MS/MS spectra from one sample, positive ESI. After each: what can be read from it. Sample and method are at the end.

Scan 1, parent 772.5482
strong (>30%): 184.074
medium (5-30%): 86.097 [C5H12N+] 125.000 185.078
Identity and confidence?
Probably PC 34:3;O, C42H78NO9P, as [M+H]+. Estimated probability 0.87. Retention 4.3 min.

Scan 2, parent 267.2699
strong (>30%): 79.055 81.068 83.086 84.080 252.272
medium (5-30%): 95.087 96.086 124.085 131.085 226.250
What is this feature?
Small ions: 95.087 C7H11+, 83.086 C6H11+. Retention 4.5 min.

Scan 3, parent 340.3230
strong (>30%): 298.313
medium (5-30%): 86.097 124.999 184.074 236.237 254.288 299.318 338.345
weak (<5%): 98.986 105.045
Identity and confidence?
Candidate ion formulas, none certain: C21H42NO2+ 0.53. The first would be C21H41NO2 as [M+H]+. If C21H42NO2+: peaks explained: 298.313 C19H40NO+, 236.237 C16H30N+, 86.097 C5H12N+. Precursor loses C2H2O to 298.313. Retention 4.6 min.

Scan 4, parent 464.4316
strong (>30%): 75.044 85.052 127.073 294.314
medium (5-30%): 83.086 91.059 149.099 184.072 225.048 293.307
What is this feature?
Small ions: 83.086 C6H11+, 75.044 C3H7O2+. Retention 4.1 min.

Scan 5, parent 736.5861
strong (>30%): 184.074
medium (5-30%): 86.097 [C5H12N+] 125.000 185.077
weak (<5%): 104.108
What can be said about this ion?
A weak lead: PC O-32:0;O, C40H82NO8P, [M+H]+. Estimated probability 0.81. Retention 4.6 min.

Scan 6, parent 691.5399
strong (>30%): 184.074
medium (5-30%): 86.096 [C5H12N+] 125.000 185.078
weak (<5%): 98.984 104.107
Best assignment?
Ion C37H76N2O7P+, likely [M+H]+ of C37H75N2O7P; structure open. Estimated probability 0.79. Retention 4.4 min.

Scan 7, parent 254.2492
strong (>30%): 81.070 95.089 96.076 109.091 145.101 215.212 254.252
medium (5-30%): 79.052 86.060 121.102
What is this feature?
Small ions: 86.060 C4H8NO+, 81.070 C6H9+. Retention 3.9 min.

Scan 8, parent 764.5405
strong (>30%): 184.074
medium (5-30%): 86.096 [C5H12N+] 125.000 185.077
Which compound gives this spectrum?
Tentative composition C40H79NO10P+. Likely class: Glycerophospholipids. Estimated probability 0.59. Retention 4.4 min.

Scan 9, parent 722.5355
strong (>30%): 184.075
medium (5-30%): 86.097 [C5H12N+] 125.000
weak (<5%): 104.107 185.078
Identity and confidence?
A weak lead: PC 30:0;O, C38H76NO9P, [M+H]+. Estimated probability 0.74. Retention 4.4 min.

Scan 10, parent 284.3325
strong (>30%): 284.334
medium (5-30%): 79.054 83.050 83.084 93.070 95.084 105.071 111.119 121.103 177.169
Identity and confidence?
Unassigned. Retention 3.8 min.

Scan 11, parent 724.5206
strong (>30%): 184.074
medium (5-30%): 81.070 [C6H9+] 86.096 [C5H12N+] 125.000 185.076 186.079
weak (<5%): 79.055 [C6H7+] 87.100 93.070 [C7H9+] 98.985
What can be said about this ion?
Tentative composition C41H75NO7P+. Retention 5.9 min.

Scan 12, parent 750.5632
strong (>30%): 184.075
medium (5-30%): 86.097 [C5H12N+] 125.000 185.077
What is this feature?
Composition C40H81NO9P+; not identified further. Likely class: Glycerophospholipids. Estimated probability 1.00. Retention 4.6 min.

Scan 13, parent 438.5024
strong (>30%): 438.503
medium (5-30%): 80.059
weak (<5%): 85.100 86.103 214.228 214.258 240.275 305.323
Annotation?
Tentative composition C30H64N+. This scan alone may not settle the call. Retention 6.0 min.

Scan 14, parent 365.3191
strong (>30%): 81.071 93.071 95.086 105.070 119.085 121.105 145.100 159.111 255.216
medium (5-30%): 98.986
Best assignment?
Small ions: 95.086 C7H11+, 93.071 C7H9+, 81.071 C6H9+. Retention 3.9 min.

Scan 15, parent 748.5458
strong (>30%): 184.074
medium (5-30%): 86.096 [C5H12N+] 125.000 185.077
weak (<5%): 104.107
Best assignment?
Probably PC 32:1;O, C40H78NO9P, as [M+H]+. Estimated probability 0.81. Retention 4.4 min.

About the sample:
Sample origin: Mus musculus
Mass spectrometer: maXis
Study: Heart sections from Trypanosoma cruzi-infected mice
